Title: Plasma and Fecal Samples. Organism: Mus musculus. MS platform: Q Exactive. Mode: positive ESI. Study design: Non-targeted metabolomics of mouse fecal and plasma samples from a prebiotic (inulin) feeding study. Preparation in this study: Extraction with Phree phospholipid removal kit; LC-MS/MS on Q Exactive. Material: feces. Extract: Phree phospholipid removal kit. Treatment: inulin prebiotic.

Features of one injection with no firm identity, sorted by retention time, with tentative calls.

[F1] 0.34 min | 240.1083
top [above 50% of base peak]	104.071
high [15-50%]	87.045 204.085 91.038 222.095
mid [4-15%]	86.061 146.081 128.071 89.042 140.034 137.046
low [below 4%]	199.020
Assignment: Formula candidates: C8H18NO7+ (score 0.73, explains 58%). If C8H18NO7+: peaks explained: 146.081 C6H12NO3+, 140.034 C6H6NO3+, 128.071 C6H10NO2+, 104.071 C4H10NO2+, 91.038 C3H7O3+, 87.045 C4H7O2+, 86.061 C4H8NO+.

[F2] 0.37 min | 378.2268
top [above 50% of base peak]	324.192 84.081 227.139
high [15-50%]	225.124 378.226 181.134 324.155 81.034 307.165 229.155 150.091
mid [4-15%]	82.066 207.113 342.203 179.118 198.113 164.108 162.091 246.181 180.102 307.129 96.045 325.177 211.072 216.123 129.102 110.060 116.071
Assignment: Low-mass fragments fit 164.108 C10H14NO+, 116.071 C5H10NO2+, 110.060 C6H8NO+, 96.045 C5H6NO+, 84.081 C5H10N+, 82.066 C5H8N+, 81.034 C5H5O+.

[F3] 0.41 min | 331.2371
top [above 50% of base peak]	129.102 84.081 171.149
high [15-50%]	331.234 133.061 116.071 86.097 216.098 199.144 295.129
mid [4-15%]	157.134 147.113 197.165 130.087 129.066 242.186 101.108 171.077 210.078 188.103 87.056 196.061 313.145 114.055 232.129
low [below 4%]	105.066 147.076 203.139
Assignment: Low-mass fragments fit 147.113 C6H15N2O2+, 129.066 C5H9N2O2+, 116.071 C5H10NO2+, 101.108 C5H13N2+, 87.056 C3H7N2O+, 86.097 C5H12N+, 84.081 C5H10N+. Formula candidates: C20H31N2O2+ (score 0.15, explains 72%).

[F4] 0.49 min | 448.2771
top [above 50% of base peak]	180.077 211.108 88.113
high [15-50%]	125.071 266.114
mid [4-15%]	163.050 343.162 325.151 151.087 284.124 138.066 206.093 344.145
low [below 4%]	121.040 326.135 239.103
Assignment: Low-mass fragments fit 138.066 C6H8N3O+, 125.071 C6H9N2O+, 88.113 C5H14N+.

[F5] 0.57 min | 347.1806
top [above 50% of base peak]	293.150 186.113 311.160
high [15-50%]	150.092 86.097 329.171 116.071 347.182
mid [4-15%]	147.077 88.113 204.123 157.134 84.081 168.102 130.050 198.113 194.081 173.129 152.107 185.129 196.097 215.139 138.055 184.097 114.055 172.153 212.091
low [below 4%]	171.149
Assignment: Ion C15H27N2O7+, likely [M+H]+ of C15H26N2O7; structure open. Confidence 0.73.
Peak formulas, by exact mass: 84.081 C5H10N+; 86.097 C5H12N+; 88.113 C5H14N+; 114.055 C5H8NO2+; 116.071 C5H10NO2+; 130.050 C5H8NO3+; 138.055 C7H8NO2+; 147.077 C5H11N2O3+; 150.092 C9H12NO+; 152.107 C9H14NO+; 157.134 C8H17N2O+; 168.102 C9H14NO2+; 173.129 C8H17N2O2+; 184.097 C9H14NO3+; 185.129 C9H17N2O2+; 186.113 C9H16NO3+; 196.097 C10H14NO3+; 198.113 C10H16NO3+; 204.123 C9H18NO4+; 212.091 C10H14NO4+; 215.139 C10H19N2O3+; 293.150 C15H21N2O4+ (loss of 3 H2O); 311.160 C15H23N2O5+ (loss of 2 H2O); 329.171 C15H25N2O6+ (loss of H2O); 347.182 C15H27N2O7+ precursor

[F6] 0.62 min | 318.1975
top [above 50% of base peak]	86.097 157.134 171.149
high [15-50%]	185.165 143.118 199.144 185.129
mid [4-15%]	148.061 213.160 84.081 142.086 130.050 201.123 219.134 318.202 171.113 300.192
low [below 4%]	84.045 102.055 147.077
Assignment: Low-mass fragments fit 86.097 C5H12N+, 84.081 C5H10N+.

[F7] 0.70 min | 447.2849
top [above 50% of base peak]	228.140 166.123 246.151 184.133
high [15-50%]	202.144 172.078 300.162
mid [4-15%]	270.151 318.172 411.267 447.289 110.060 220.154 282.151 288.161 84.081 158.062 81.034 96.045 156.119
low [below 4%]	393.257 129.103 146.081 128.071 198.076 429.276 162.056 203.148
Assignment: Low-mass fragments fit 110.060 C6H8NO+, 84.081 C5H10N+.

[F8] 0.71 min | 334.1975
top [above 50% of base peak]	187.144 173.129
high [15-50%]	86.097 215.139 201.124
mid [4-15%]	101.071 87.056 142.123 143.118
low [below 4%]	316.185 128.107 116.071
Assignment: [M+H]+ of C14H27N3O6; a weak lead is Leu-Thr-Thr, CC(C)CC(N)C(=O)NC(C(=O)NC(C(=O)O)C(C)O)C(C)O or something close to it. Confidence 0.51.
Structure candidates for C14H27N3O6 [M+H]+, most likely first: Leu-Thr-Thr, CC(C)CC(N)C(=O)NC(C(=O)NC(C(=O)O)C(C)O)C(C)O (0.28); Ile-Thr-Thr, CCC(C)C(N)C(=O)NC(C(=O)NC(C(=O)O)C(C)O)C(C)O (0.08); other (0.64)
Peak formulas, by exact mass: 86.097 C5H12N+; 87.056 C3H7N2O+; 101.071 C4H9N2O+; 142.123 C8H16NO+; 143.118 C7H15N2O+; 173.129 C8H17N2O2+; 187.144 C9H19N2O2+; 201.124 C9H17N2O3+; 215.139 C10H19N2O3+

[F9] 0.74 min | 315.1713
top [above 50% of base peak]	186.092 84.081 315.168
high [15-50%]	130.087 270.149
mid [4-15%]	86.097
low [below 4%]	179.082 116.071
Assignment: Formula candidates: C18H23N2O3+ (score 0.83, explains 75%). The first would be C18H22N2O3 as [M+H]+. If C18H23N2O3+: fragment formulas: 270.149 C17H20NO2+, 186.092 C12H12NO+, 130.087 C6H12NO2+, 86.097 C5H12N+, 84.081 C5H10N+.

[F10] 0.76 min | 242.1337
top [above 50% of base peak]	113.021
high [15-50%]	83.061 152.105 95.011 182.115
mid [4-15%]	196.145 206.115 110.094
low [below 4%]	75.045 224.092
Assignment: Ion formula probably C10H21NNaO4+. Confidence 0.86.
Peak formulas, by exact mass: 95.011 C3H4NaO2+; 110.094 C5H13NNa+; 113.021 C3H6NaO3+; 152.105 C7H15NNaO+ (loss of C3H6O3); 182.115 C8H17NNaO2+ (loss of C2H4O2)

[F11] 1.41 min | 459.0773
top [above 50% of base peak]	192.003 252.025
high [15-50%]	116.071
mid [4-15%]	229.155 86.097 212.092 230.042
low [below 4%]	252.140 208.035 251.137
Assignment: Low-mass fragments fit 116.071 C5H10NO2+, 86.097 C5H12N+.

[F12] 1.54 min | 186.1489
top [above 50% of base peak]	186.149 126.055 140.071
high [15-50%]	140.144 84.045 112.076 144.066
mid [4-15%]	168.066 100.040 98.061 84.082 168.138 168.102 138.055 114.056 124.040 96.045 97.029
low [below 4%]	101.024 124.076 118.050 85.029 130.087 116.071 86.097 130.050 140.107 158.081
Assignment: Ion C10H20NO2+, likely [M+H]+ of C10H19NO2; structure open.

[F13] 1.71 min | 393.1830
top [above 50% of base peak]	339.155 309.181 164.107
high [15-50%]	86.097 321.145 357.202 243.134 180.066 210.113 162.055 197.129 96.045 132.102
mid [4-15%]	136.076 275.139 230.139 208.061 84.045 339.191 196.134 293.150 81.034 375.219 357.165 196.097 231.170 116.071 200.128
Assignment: Low-mass fragments fit 136.076 C8H10NO+, 116.071 C5H10NO2+, 96.045 C5H6NO+, 86.097 C5H12N+, 84.045 C4H6NO+, 81.034 C5H5O+. Formula candidates: C20H29N2O4S+ (score 0.16, explains 86%).

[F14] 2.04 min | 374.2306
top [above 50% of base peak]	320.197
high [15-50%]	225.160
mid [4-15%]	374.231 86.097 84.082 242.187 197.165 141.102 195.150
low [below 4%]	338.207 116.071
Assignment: Low-mass fragments fit 86.097 C5H12N+, 84.082 C5H10N+. Formula candidates: C17H32N3O6+ (score 0.40, explains 100%).

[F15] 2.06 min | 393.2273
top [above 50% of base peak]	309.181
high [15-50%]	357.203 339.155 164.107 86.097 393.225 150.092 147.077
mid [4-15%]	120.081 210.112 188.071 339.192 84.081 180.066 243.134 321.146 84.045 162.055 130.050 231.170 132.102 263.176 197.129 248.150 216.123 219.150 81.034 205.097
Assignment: Low-mass fragments fit 147.077 C5H11N2O3+, 130.050 C5H8NO3+, 120.081 C8H10N+, 86.097 C5H12N+, 84.081 C5H10N+, 84.045 C4H6NO+, 81.034 C5H5O+.

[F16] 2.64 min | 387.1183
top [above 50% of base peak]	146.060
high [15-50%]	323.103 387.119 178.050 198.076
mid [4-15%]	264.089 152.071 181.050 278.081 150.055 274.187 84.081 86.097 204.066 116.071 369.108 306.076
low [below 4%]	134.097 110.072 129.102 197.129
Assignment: Ion formula probably C19H19N2O7+. Confidence 0.69.
Peak formulas, by exact mass: 84.081 C5H10N+; 86.097 C5H12N+; 116.071 C5H10NO2+; 146.060 C9H8NO+; 150.055 C8H8NO2+; 152.071 C8H10NO2+; 178.050 C9H8NO3+; 181.050 C9H9O4+; 198.076 C9H12NO4+; 204.066 C11H10NO3+; 264.089 C16H12N2O2+•; 278.081 C17H12NO3+; 306.076 C18H12NO4+ (loss of CH7NO3); 323.103 C18H15N2O4+ (loss of CH2O2 + H2O); 369.108 C19H17N2O6+ (loss of H2O); 387.119 C19H19N2O7+ precursor

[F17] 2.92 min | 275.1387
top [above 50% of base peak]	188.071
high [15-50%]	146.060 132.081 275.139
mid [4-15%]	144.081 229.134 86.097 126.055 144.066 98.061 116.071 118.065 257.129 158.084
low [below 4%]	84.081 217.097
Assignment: [M+H]+ of C15H18N2O3; a weak lead is 3-(1H-indol-3-yl)-2-(2-methylpropanamido)propanoic acid, CC(C)C(=O)NC(Cc1c[nH]c2ccccc12)C(=O)O or something close to it. Confidence 0.52.
Peak formulas, by exact mass: 86.097 C5H12N+; 98.061 C5H8NO+; 116.071 C5H10NO2+; 118.065 C8H8N+; 126.055 C6H8NO2+; 132.081 C9H10N+; 144.066 C6H10NO3+; 144.081 C10H10N+; 146.060 C9H8NO+; 188.071 C11H10NO2+ (loss of C4H9NO); 229.134 C14H17N2O+ (loss of CH2O2); 257.129 C15H17N2O2+ (loss of H2O); 275.139 C15H19N2O3+ precursor

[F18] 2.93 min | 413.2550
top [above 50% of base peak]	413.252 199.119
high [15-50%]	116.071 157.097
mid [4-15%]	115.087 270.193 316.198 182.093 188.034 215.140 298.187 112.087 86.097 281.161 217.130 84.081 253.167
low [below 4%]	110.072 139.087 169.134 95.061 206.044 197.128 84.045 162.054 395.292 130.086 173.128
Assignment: Low-mass fragments fit 116.071 C5H10NO2+, 115.087 C5H11N2O+, 95.061 C5H7N2+, 86.097 C5H12N+, 84.081 C5H10N+. Formula candidates: C23H33N4O3+ (score 0.20, explains 85%).

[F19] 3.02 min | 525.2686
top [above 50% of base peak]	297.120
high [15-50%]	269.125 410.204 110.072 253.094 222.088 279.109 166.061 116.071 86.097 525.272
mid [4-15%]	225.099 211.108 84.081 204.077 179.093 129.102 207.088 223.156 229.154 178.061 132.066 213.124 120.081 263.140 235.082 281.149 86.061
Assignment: Low-mass fragments fit 132.066 C5H10NO3+, 116.071 C5H10NO2+, 86.097 C5H12N+, 84.081 C5H10N+.
